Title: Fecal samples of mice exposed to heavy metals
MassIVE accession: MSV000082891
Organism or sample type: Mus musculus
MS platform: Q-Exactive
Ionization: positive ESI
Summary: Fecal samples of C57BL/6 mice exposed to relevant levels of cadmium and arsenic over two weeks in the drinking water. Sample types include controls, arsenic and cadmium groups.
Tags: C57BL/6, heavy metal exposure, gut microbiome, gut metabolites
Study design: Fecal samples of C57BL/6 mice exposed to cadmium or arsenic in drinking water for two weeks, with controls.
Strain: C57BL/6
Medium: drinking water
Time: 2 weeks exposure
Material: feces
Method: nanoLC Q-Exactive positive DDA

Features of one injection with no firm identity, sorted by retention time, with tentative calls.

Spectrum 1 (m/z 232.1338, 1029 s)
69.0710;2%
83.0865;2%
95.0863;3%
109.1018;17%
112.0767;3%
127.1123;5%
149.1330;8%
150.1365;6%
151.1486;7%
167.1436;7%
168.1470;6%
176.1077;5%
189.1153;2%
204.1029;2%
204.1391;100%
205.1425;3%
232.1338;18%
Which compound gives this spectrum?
Ion formula probably C14H18NO2+. The call may need more than this one scan.
Peak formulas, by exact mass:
- 109.1018: C8H13+
- 127.1123: C8H15O+
- 149.1330: C11H17+ (C3HNO2 lost)
- 176.1077: C11H14NO+ (C3H4O lost)
- 204.1391: C13H18NO+ (CO lost)
- 232.1338: precursor

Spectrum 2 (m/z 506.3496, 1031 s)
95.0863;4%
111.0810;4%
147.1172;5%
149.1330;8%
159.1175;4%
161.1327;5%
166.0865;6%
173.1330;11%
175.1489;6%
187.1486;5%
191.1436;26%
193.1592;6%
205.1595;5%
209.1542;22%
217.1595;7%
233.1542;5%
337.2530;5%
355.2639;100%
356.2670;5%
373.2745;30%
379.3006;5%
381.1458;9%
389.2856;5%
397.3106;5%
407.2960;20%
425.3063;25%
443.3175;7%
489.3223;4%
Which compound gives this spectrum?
C29H48NO6+; most likely C29H44O6 as [M+NH4]+. No structure assigned.
Peak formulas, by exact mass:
- 95.0863: C7H11+
- 111.0810: C7H11O+
- 147.1172: C11H15+
- 149.1330: C11H17+
- 159.1175: C12H15+
- 161.1327: C12H17+
- 166.0865: C9H12NO2+
- 173.1330: C13H17+
- 175.1489: C13H19+
- 187.1486: C14H19+
- 191.1436: C13H19O+
- 193.1592: C13H21O+
- 205.1595: C14H21O+
- 209.1542: C13H21O2+
- 217.1595: C15H21O+
- 233.1542: C15H21O2+
- 355.2639: C24H35O2+
- 373.2745: C24H37O3+
- 379.3006: C27H39O+
- 389.2856: C28H37O+
- 397.3106: C27H41O2+
- 407.2960: C28H39O2+ (CH9NO4 lost)
- 425.3063: C28H41O3+ (CH7NO3 lost)
- 443.3175: C28H43O4+ (CH5NO2 lost)
- 489.3223: C29H45O6+ (NH3 lost)

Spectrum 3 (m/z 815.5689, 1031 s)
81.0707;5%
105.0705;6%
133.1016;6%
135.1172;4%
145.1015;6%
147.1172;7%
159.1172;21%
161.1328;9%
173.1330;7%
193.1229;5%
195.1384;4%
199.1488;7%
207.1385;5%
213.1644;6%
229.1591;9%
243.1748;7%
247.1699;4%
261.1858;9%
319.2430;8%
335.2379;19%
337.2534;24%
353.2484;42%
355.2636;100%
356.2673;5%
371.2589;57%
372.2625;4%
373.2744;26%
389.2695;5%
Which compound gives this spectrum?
Low-mass fragments fit 173.1330 C13H17+, 161.1328 C12H17+, 159.1172 C12H15+, 147.1172 C11H15+, 145.1015 C11H13+, 133.1016 C10H13+, 105.0705 C8H9+.

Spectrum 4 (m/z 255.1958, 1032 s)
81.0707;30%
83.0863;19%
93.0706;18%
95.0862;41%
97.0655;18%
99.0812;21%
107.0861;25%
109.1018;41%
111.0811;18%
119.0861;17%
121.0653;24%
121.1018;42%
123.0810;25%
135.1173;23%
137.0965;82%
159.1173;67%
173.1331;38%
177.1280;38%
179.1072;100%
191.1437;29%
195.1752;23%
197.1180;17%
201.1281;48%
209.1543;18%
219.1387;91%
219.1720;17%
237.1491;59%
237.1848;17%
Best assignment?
C15H27O3+; most likely C15H26O3 as [M+H]+. No structure assigned.
Peak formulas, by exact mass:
- 81.0707: C6H9+
- 83.0863: C6H11+
- 93.0706: C7H9+
- 95.0862: C7H11+
- 97.0655: C6H9O+
- 99.0812: C6H11O+
- 107.0861: C8H11+
- 109.1018: C8H13+
- 111.0811: C7H11O+
- 119.0861: C9H11+
- 121.0653: C8H9O+
- 121.1018: C9H13+
- 123.0810: C8H11O+
- 135.1173: C10H15+
- 137.0965: C9H13O+
- 159.1173: C12H15+ (C3H12O3 lost)
- 173.1331: C13H17+ (C2H10O3 lost)
- 177.1280: C12H17O+ (C3H10O2 lost)
- 191.1437: C13H19O+ (C2H8O2 lost)
- 195.1752: C13H23O+ (C2H4O2 lost)
- 197.1180: C11H17O3+ (C4H10 lost)
- 209.1543: C13H21O2+ (C2H6O lost)

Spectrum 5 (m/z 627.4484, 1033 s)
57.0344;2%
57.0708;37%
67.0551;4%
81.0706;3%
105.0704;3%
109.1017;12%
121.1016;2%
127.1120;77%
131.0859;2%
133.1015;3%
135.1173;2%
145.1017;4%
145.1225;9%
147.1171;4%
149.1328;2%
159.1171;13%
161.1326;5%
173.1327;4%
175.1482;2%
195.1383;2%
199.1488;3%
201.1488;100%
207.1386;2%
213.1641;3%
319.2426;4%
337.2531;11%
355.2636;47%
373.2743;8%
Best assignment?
Low-mass fragments fit 159.1171 C12H15+, 109.1017 C8H13+, 57.0708 C4H9+.

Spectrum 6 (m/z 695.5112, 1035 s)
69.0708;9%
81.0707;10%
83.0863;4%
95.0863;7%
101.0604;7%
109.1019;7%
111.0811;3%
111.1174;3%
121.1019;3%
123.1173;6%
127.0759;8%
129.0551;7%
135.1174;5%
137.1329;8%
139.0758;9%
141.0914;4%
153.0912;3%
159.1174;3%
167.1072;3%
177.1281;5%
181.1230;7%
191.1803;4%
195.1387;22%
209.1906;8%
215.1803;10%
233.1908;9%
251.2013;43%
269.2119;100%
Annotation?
Tentative formulas, best first: C40H71O9+, score 0.85. The first would be C40H70O9 as [M+H]+. Assuming C40H71O9+: fragment formulas: 269.2119 C16H29O3+, 251.2013 C16H27O2+, 233.1908 C16H25O+, 215.1803 C16H23+, 209.1906 C14H25O+, 195.1387 C12H19O2+, 191.1803 C14H23+, 181.1230 C11H17O2+, 177.1281 C12H17O+, 139.0758 C8H11O2+, 137.1329 C10H17+, 135.1174 C10H15+, 129.0551 C6H9O3+, 127.0759 C7H11O2+, 123.1173 C9H15+, 109.1019 C8H13+, 101.0604 C5H9O2+, 95.0863 C7H11+, 81.0707 C6H9+, 69.0708 C5H9+.

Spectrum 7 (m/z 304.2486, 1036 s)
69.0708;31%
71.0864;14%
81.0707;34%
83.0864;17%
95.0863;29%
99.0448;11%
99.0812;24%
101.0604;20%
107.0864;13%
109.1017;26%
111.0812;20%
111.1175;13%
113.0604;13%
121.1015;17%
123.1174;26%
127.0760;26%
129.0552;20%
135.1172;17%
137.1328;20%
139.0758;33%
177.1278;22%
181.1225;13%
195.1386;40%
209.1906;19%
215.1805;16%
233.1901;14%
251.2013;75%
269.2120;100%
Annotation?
Ion formula probably C16H34NO4+.
Peak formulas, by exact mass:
- 69.0708: C5H9+
- 71.0864: C5H11+
- 81.0707: C6H9+
- 83.0864: C6H11+
- 95.0863: C7H11+
- 99.0448: C5H7O2+
- 99.0812: C6H11O+
- 101.0604: C5H9O2+
- 107.0864: C8H11+
- 109.1017: C8H13+
- 111.0812: C7H11O+
- 111.1175: C8H15+
- 113.0604: C6H9O2+
- 121.1015: C9H13+
- 123.1174: C9H15+
- 127.0760: C7H11O2+
- 129.0552: C6H9O3+
- 135.1172: C10H15+
- 137.1328: C10H17+
- 139.0758: C8H11O2+
- 209.1906: C14H25O+ (C2H9NO3 lost)
- 215.1805: C16H23+ (H11NO4 lost)
- 251.2013: C16H27O2+ (2 H2O + NH3 lost)
- 269.2120: C16H29O3+ (H2O + NH3 lost)

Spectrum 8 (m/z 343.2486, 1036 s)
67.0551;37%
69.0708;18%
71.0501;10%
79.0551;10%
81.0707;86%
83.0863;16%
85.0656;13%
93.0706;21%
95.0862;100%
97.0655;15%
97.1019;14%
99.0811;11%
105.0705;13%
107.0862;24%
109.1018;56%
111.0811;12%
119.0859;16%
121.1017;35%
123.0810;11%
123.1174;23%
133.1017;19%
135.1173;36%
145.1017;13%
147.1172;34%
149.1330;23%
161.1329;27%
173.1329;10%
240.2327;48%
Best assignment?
C19H35O5+; most likely C19H34O5 as [M+H]+. No structure assigned.
Peak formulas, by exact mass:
- 67.0551: C5H7+
- 69.0708: C5H9+
- 71.0501: C4H7O+
- 79.0551: C6H7+
- 81.0707: C6H9+
- 83.0863: C6H11+
- 85.0656: C5H9O+
- 93.0706: C7H9+
- 95.0862: C7H11+
- 97.0655: C6H9O+
- 97.1019: C7H13+
- 99.0811: C6H11O+
- 105.0705: C8H9+
- 107.0862: C8H11+
- 109.1018: C8H13+
- 111.0811: C7H11O+
- 119.0859: C9H11+
- 121.1017: C9H13+
- 123.0810: C8H11O+
- 123.1174: C9H15+
- 133.1017: C10H13+
- 135.1173: C10H15+
- 145.1017: C11H13+
- 147.1172: C11H15+
- 149.1330: C11H17+
- 161.1329: C12H17+
- 173.1329: C13H17+

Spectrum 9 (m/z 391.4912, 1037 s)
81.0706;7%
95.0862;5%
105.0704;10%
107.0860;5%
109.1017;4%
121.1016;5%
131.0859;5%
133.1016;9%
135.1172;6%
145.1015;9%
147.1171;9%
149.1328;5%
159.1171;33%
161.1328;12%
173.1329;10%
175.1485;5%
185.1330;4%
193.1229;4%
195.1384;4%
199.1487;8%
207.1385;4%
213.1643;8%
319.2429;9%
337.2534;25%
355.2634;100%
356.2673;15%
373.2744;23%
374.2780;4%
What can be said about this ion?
Low-mass fragments fit 173.1329 C13H17+, 161.1328 C12H17+, 159.1171 C12H15+, 147.1171 C11H15+, 145.1015 C11H13+, 135.1172 C10H15+, 133.1016 C10H13+, 131.0859 C10H11+, 105.0704 C8H9+, 81.0706 C6H9+.

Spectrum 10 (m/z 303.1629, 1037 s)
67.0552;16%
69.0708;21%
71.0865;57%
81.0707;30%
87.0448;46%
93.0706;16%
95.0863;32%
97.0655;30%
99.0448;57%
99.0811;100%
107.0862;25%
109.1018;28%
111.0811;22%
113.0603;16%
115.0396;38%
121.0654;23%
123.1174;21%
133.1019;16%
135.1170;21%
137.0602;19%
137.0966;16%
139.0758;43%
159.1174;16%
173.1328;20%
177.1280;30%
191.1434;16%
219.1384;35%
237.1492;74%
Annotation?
Tentative formulas, best first: C15H27O4S+, score 0.86. The first would be C15H26O4S as [M+H]+. Assuming C15H27O4S+: fragments: 237.1492 C14H21O3+, 219.1384 C14H19O2+, 191.1434 C13H19O+, 177.1280 C12H17O+, 173.1328 C13H17+, 159.1174 C12H15+, 139.0758 C8H11O2+, 137.0966 C9H13O+, 137.0602 C8H9O2+, 135.1170 C10H15+, 133.1019 C10H13+, 123.1174 C9H15+, 121.0654 C8H9O+, 115.0396 C5H7O3+, 113.0603 C6H9O2+, 111.0811 C7H11O+, 109.1018 C8H13+, 107.0862 C8H11+, 99.0811 C6H11O+, 99.0448 C5H7O2+, 97.0655 C6H9O+, 95.0863 C7H11+, 93.0706 C7H9+, 87.0448 C4H7O2+, 81.0707 C6H9+, 71.0865 C5H11+, 69.0708 C5H9+, 67.0552 C5H7+.

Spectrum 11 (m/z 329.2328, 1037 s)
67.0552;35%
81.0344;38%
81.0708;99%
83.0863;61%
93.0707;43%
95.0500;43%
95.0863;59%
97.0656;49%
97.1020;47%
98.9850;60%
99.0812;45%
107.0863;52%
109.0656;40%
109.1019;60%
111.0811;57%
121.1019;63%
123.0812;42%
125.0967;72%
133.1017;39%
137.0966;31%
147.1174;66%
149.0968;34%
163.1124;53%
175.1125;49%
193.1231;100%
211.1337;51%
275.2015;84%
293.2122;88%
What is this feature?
Losses from the precursor: 2 H2O to 293.2122, 3 H2O to 275.2015. Low-mass fragments fit 137.0966 C9H13O+, 125.0967 C8H13O+, 123.0812 C8H11O+, 121.1019 C9H13+, 111.0811 C7H11O+, 109.1019 C8H13+, 109.0656 C7H9O+, 107.0863 C8H11+, 99.0812 C6H11O+, 97.1020 C7H13+, 97.0656 C6H9O+, 95.0863 C7H11+, 95.0500 C6H7O+, 93.0707 C7H9+, 83.0863 C6H11+, 81.0708 C6H9+, 81.0344 C5H5O+, 67.0552 C5H7+.

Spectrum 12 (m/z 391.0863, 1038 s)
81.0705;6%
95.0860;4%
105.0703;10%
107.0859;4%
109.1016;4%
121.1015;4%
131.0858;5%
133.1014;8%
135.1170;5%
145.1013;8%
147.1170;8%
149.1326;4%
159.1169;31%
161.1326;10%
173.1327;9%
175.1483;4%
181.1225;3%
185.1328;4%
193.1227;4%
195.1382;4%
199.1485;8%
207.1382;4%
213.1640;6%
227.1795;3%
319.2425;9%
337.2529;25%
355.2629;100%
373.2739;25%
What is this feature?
Low-mass fragments fit 147.1170 C11H15+, 145.1013 C11H13+, 133.1014 C10H13+, 105.0703 C8H9+, 81.0705 C6H9+.

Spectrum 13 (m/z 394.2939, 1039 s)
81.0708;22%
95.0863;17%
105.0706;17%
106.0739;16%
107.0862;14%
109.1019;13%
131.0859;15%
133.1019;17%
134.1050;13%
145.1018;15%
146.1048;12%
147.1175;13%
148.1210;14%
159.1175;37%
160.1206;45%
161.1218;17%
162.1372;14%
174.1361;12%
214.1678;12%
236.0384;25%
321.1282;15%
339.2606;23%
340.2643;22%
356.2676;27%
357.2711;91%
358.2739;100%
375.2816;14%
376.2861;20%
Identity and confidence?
Losses from the precursor: 2 H2O to 358.2739, 3 H2O to 340.2643. Low-mass fragments fit 159.1175 C12H15+, 147.1175 C11H15+, 145.1018 C11H13+, 133.1019 C10H13+, 131.0859 C10H11+, 109.1019 C8H13+, 107.0862 C8H11+, 105.0706 C8H9+, 95.0863 C7H11+, 81.0708 C6H9+.

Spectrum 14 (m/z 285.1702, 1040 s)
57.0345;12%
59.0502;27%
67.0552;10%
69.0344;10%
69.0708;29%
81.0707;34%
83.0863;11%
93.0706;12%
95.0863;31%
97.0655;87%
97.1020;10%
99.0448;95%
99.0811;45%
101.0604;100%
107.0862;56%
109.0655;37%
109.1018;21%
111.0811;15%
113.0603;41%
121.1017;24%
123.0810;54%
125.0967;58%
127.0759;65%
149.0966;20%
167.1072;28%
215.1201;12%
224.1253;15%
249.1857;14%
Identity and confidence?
C15H25O5+; most likely C15H24O5 as [M+H]+. No structure assigned.
Peak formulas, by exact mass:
- 57.0345: C3H5O+
- 59.0502: C3H7O+
- 67.0552: C5H7+
- 69.0344: C4H5O+
- 69.0708: C5H9+
- 81.0707: C6H9+
- 83.0863: C6H11+
- 93.0706: C7H9+
- 95.0863: C7H11+
- 97.0655: C6H9O+
- 97.1020: C7H13+
- 99.0448: C5H7O2+
- 99.0811: C6H11O+
- 101.0604: C5H9O2+
- 107.0862: C8H11+
- 109.0655: C7H9O+
- 109.1018: C8H13+
- 111.0811: C7H11O+
- 113.0603: C6H9O2+
- 121.1017: C9H13+
- 123.0810: C8H11O+
- 125.0967: C8H13O+
- 127.0759: C7H11O2+
- 149.0966: C10H13O+
- 167.1072: C10H15O2+

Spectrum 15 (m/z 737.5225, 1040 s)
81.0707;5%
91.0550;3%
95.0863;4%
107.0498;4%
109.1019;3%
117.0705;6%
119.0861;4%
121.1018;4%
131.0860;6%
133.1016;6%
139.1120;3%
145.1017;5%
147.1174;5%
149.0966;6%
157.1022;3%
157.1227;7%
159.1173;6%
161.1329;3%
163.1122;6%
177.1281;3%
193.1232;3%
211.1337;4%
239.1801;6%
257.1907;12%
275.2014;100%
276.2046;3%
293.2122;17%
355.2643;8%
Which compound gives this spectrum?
Tentative formulas, best first: C42H73O10+, score 0.68; C41H74N2O7P+, score 0.11. The first would be C42H72O10 as [M+H]+. Assuming C42H73O10+: fragments: 355.2643 C24H35O2+, 293.2122 C18H29O3+, 275.2014 C18H27O2+, 257.1907 C18H25O+, 239.1801 C18H23+, 163.1122 C11H15O+, 159.1173 C12H15+, 157.1227 C9H17O2+, 149.0966 C10H13O+, 147.1174 C11H15+, 145.1017 C11H13+, 133.1016 C10H13+, 131.0860 C10H11+, 121.1018 C9H13+, 119.0861 C9H11+, 117.0705 C9H9+, 107.0498 C7H7O+, 81.0707 C6H9+.
